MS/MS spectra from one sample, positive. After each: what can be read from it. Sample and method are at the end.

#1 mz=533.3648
153.1275 100 C10H17O+
163.1490 83 C12H19+
181.1573 76 C12H21O+
199.1697 49 C12H23O2+
171.1383 42 C10H19O2+
83.0858 19 C6H11+
95.0850 13 C7H11+
135.1165 12 C10H15+
154.1275 12
172.1396 12
107.0851 11 C8H11+
164.1489 10
182.1623 10
531.3899 10
Call: [M+H]+ of C28H52O9; a weak lead is CCCCCCCCCC(CC(=O)OC(CCCCCCC)CC(=O)O)OC1OC(C)C(O)C(O)C1O or something close to it. (p = 0.52). RT 348 s.
Candidates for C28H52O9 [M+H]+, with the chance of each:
- CCCCCCCCCC(CC(=O)OC(CCCCCCC)CC(=O)O)OC1OC(C)C(O)C(O)C1O 26%
- CCCCCCCCCC(CC(=O)O)OC(=O)CC(CCCCCCC)OC1OC(C)C(O)C(O)C1O 18%
- none of these 56%

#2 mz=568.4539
368.3528 100 C23H46NO2+
369.3549 38
311.2931 35 C20H39O2+
286.1798 14 C18H24NO2+
568.4534 14 C33H62NO6+ precursor
394.3591 14
312.2928 11 C19H38NO2+
328.3217 10 C20H42NO2+
123.1170 10 C9H15+
296.2103 9
128.1089 7
260.1695 7
374.1243 6
265.1671 6
Call: Likely formula C33H61NO6 ([M+H]+, ion C33H62NO6+). This scan alone may not settle the call. (p = 0.71). RT 356 s.
Candidates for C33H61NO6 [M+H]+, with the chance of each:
- CCCCCCCCCCCCCCCCCC(=O)OCCN1C(C)(C)CC(OC(=O)CCC(=O)O)CC1(C)C (in silico) 14%
- none of these 86%

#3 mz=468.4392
368.3513 100 C23H46NO2+
311.2925 98 C20H39O2+
468.4384 55 C29H58NO3+ precursor
369.3558 27
328.3219 18 C20H42NO2+
370.3577 15
85.0671 9
312.2910 8 C19H38NO2+
412.3718 7
329.3298 6
256.1524 6
102.0906 5 C5H12NO+
403.9405 5
103.0973 5
Call: [M+H]+ of C29H57NO3; a weak lead is CCCCCCCCCCCCCCCCCC(=O)OCCN1C(C)(C)CC(O)CC1(C)C or something close to it. Likely class: Fatty Acyls. (p = 0.60). RT 358 s.
Candidates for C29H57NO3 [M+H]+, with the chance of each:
- CCCCCCCCCCCCCCCCCC(=O)OCCN1C(C)(C)CC(O)CC1(C)C 60%
- none of these 40%

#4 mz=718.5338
577.5193 100 C37H69O4+
578.5184 46
282.2775 18 C18H36NO+
265.2588 13
239.2371 11 C16H31O+
575.5066 11 C37H67O4+
579.5277 10
576.5010 9 C36H66NO4+
339.2841 9
308.3063 8
83.0847 7 C6H11+
97.0975 7
149.1314 6 C11H17+
109.1005 5 C8H13+
Call: Likely formula C39H76NO8P ([M+H]+, ion C39H77NO8P+). (p = 0.91). RT 364 s.

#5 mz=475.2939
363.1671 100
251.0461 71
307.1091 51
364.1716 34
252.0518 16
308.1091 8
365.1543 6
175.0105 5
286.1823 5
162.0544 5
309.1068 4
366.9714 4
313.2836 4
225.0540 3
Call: Ion formula C28H44O4P+; adduct and structure open. Some main peaks are unassigned, so the spectrum may be mixed. RT 367 s.

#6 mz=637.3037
581.2443 100 C29H43O8P2+
337.0223 72
393.0833 45 C15H23O8P2+
582.2446 40
525.1770 40 C25H35O8P2+
239.0489 16
469.1107 15
147.1197 13
526.1855 10
163.0212 9
583.2422 8
260.9992 7
394.0875 7
338.0300 7
Call: Ion formula probably C33H51O8P2+. (p = 0.58). RT 381 s.
Candidates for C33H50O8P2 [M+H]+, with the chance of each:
- CC(C)(C)c1ccc(OP2(=O)OCC3(CO2)COP(=O)(Oc2ccc(C(C)(C)C)cc2C(C)(C)C)OC3)c(C(C)(C)C)c1 47%
- none of these 53%

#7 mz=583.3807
583.3816 100 C30H56NaO9+ precursor
437.3249 40
385.2204 39
413.2483 30 C20H38NaO7+
239.1609 18 C12H24NaO3+
369.3564 18
368.3573 17
286.1751 14
240.1594 11
357.1717 10
438.3288 10
581.3386 9
316.1509 9
511.3731 9
Call: Likely formula C30H56O9 ([M+Na]+, ion C30H56NaO9+). This scan alone may not settle the call. (p = 0.80). RT 385 s.
Candidates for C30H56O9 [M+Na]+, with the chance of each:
- CCCCCCCCCC(CC(=O)O)OC(=O)CC(CCCCCCCCC)OC1OC(C)C(O)C(O)C1O 36%
- none of these 64%

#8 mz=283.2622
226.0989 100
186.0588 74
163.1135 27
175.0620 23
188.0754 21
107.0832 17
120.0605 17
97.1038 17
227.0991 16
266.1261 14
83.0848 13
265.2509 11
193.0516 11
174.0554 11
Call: Ion formula probably C18H35O2+. This scan alone may not settle the call. Some main peaks are unassigned, so the spectrum may be mixed. RT 396 s.

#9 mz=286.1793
286.1801 100 C18H24NO2+ precursor
186.0525 61
175.0633 37
188.0714 25 C11H10NO2+
159.0683 16
187.0578 10
147.0655 7
146.0595 7 C9H8NO+
284.2942 6
176.0715 6 C10H10NO2+
184.0746 6 C12H10NO+
189.0769 5
174.0512 5
198.0870 5
Call: Likely formula C18H23NO2 ([M+H]+, ion C18H24NO2+). (p = 0.77). RT 399 s.
Candidates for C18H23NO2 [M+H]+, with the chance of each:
- 1-hydroxy-2-(non-1-en-1-yl)quinolin-4-one, CCCCCCCC=Cc1cc(=O)c2ccccc2n1O 20%
- 1-hydroxy-2-[(E)-non-2-enyl]quinolin-4-one, CCCCCCC=CCc1cc(=O)c2ccccc2n1O 6%
- none of these 74%

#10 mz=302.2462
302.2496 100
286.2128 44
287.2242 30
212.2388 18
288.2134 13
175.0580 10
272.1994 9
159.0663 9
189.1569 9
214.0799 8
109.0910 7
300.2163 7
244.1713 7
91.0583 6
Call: Ion formula probably C20H32NO+. This scan alone may not settle the call. RT 404 s.

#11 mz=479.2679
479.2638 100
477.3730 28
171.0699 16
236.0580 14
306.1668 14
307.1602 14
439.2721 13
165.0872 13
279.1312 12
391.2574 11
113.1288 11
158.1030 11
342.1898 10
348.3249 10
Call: Ion formula probably C28H41NaO3P+. This ion alone may not settle the call. RT 404 s.

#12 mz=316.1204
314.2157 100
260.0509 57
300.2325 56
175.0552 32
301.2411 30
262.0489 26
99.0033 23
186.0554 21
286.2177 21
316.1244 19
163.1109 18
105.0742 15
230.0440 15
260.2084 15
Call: Ion formula probably C17H19ClN3O+. This scan alone may not settle the call. Some main peaks are unassigned, so the spectrum may be mixed. RT 421 s.

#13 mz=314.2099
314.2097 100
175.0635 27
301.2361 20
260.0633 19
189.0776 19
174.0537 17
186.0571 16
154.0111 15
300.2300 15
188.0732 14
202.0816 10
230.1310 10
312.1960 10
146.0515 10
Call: Ion formula probably C20H28NO2+. This scan alone may not settle the call. RT 421 s.

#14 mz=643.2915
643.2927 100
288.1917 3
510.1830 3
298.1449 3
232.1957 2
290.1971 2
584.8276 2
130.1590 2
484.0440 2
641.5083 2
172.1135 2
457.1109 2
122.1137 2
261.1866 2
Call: Ion formula C33H50NaO7P2+; adduct and structure open. This ion alone may not settle the call. RT 428 s.

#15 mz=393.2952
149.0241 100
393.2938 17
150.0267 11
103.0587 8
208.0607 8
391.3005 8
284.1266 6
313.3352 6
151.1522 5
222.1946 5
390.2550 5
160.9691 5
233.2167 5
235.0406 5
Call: Ion formula probably C22H42NaO4+. This scan alone may not settle the call. RT 431 s.

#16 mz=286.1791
286.1811 100 C18H24NO2+ precursor
175.0639 47
186.0546 29 C11H8NO2+
188.0710 12 C11H10NO2+
187.0610 8
146.0607 7 C9H8NO+
162.0558 7 C9H8NO2+
147.0732 6
184.0733 5
189.0748 5
176.0700 5
270.1735 4
201.0808 4
159.0728 4
Call: Likely formula C18H23NO2 ([M+H]+, ion C18H24NO2+). Likely class: Quinolines and derivatives. (p = 0.89). RT 431 s.
Candidates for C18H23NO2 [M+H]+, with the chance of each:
- 1-hydroxy-2-(non-1-en-1-yl)quinolin-4-one, CCCCCCCC=Cc1cc(=O)c2ccccc2n1O 31%
- CCCCCCCC=Cc1[nH]c2ccccc2c(=O)c1O (in silico) 12%
- none of these 57%

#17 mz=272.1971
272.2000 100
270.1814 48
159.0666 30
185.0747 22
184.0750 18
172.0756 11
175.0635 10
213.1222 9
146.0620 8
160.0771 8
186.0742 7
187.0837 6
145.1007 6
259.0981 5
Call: Reads as magnesium adduct ion (MgC13H27N3Na+). This scan alone may not settle the call. (p = 0.66). RT 434 s.

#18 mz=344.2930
344.2946 100 C23H38NO+ precursor
328.2616 15 C22H34NO+
329.2712 7
230.1536 2 C15H20NO+
232.1658 2
330.2648 2
258.1933 1
244.1560 1
188.0620 1
315.2489 1
260.1978 1 C17H26NO+
341.3967 1
94.0749 1
174.0630 1
Call: Ion formula probably C23H38NO+. This scan alone may not settle the call. (p = 0.63). RT 444 s.

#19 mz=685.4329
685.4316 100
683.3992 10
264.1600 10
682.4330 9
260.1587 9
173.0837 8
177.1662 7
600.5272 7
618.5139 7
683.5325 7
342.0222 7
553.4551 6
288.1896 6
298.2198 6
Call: Ion formula probably C42H63NaO4P+. This ion alone may not settle the call. RT 458 s.

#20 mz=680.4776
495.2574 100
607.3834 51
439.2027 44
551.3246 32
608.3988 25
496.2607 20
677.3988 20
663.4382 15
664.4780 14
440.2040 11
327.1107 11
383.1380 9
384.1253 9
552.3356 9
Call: Ion formula probably C42H67NO4P+. RT 462 s.

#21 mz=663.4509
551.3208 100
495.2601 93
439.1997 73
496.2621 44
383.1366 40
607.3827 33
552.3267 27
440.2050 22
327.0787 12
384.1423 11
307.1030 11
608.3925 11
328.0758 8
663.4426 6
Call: [M+H]+ of C42H63O4P, probably Tris(2,4-di-tert-butylphenyl)phosphate, CC(C)(C)c1ccc(OP(=O)(Oc2ccc(C(C)(C)C)cc2C(C)(C)C)Oc2ccc(C(C)(C)C)cc2C(C)(C)C)c(C(C)(C)C)c1. Some main peaks are unassigned, so the spectrum may be mixed. RT 464 s.

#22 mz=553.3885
313.1841 100
553.3803 26
550.6121 16
315.1890 12
312.1635 12
427.3579 10
551.6275 10
286.1831 8
327.2871 8 C20H39O3+
551.5125 7
314.1791 5
Call: Ion formula probably C30H58NaO5S+. (p = 0.59). RT 468 s.
Candidates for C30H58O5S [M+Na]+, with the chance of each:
- Didodecyl 3,3'-sulphinylbispropionate, CCCCCCCCCCCCOC(=O)CC[S+]([O-])CCC(=O)OCCCCCCCCCCCC 48%
- none of these 52%

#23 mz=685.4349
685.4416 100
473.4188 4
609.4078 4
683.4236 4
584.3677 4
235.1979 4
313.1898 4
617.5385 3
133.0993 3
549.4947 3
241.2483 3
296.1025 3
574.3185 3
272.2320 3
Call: Ion formula C42H63NaO4P+; adduct and structure open. This ion alone may not settle the call. RT 482 s.

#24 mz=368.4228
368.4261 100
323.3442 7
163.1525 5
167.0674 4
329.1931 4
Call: Ion formula probably C25H54N+. This scan alone may not settle the call. RT 491 s.

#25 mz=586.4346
474.3089 100 C28H45NO3P+
530.3766 42 C32H53NO3P+
362.1804 40
418.2522 39 C24H37NO3P+
419.2502 33
306.1203 30
531.3690 25
475.3076 24
307.1177 11
476.3314 11 C28H47NO3P+
90.9727 10
148.0874 9
286.1487 9
167.0989 8
Call: Likely formula C36H60NO3P ([M+H]+, ion C36H61NO3P+). (p = 0.79). RT 497 s.
Candidates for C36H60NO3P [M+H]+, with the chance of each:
- CCCCN(CCCC)P(=O)(Oc1ccc(C(C)(C)C)cc1C(C)(C)C)Oc1ccc(C(C)(C)C)cc1C(C)(C)C (in silico) 11%
- CC(C)(C)c1cc(C(C)(C)C)c(OP(N)(=O)Oc2c(C(C)(C)C)cc(C(C)(C)C)cc2C(C)(C)C)c(C(C)(C)C)c1 (in silico) 3%
- none of these 86%

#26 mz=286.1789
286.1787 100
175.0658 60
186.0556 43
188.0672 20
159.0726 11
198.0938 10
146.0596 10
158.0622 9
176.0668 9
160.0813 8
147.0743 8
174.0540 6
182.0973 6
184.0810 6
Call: Likely formula C18H23NO2 ([M+H]+, ion C18H24NO2+). RT 507 s.

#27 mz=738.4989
164.0082 100 C2H8NNaO4P+
120.9694 28 C2H2O4P+
695.4724 26
597.4948 25
575.5046 23
576.5179 17
184.0724 13
577.5029 11
738.5082 11 C39H74NNaO8P+ precursor
598.4798 11
289.2000 10 C15H29O5+
697.4779 10
456.2680 9 C20H43NO8P+
578.4500 9
Call: Likely formula C39H74NO8P ([M+Na]+, ion C39H74NNaO8P+). (p = 0.75). RT 510 s.

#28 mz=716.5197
575.5065 100 C37H67O4+
577.5170 98
576.5092 43
265.2526 36 C18H33O+
578.5219 25
237.2235 23 C16H29O+
339.2854 14 C21H39O3+
282.2778 13 C18H36NO+
135.1142 12
111.1162 10 C8H15+
219.2150 10
280.2726 10
281.2658 9
239.2338 9
Call: Probably PE 34:2, C39H74NO8P, as [M+H]+. (p = 0.75). RT 512 s.

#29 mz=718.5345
577.5148 100 C37H69O4+
575.5027 65 C37H67O4+
578.5201 33
576.5031 21
339.2917 10
282.2733 10
135.1167 10 C10H15+
311.2542 9
265.2543 8 C18H33O+
239.2397 7 C16H31O+
95.0881 6
149.1289 5
308.2983 5 C20H38NO+
579.5176 5
Call: A weak lead: PE 34:1, C39H76NO8P, [M+H]+. This scan alone may not settle the call. (p = 0.63). RT 516 s.

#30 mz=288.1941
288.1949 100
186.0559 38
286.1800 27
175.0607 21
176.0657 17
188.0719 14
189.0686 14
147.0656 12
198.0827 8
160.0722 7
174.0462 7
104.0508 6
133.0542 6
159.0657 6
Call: Ion formula probably C18H26NO2+. This scan alone may not settle the call. RT 516 s.

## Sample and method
Organism: Pseudomonas aeruginosa
Mass spectrometer: microTOF LC
Sample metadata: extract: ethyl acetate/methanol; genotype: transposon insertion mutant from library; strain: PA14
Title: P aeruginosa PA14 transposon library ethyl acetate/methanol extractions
